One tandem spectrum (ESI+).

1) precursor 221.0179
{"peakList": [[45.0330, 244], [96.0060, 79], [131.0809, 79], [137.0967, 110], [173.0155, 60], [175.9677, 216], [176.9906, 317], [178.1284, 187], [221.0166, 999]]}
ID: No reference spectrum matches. No formula scored well. Neutral losses: CH4S to 173.0155. Retention 1337 s.

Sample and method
Organism: Homo sapiens
Mass spectrometer: 6545 Q-TOF LC/MS
Study: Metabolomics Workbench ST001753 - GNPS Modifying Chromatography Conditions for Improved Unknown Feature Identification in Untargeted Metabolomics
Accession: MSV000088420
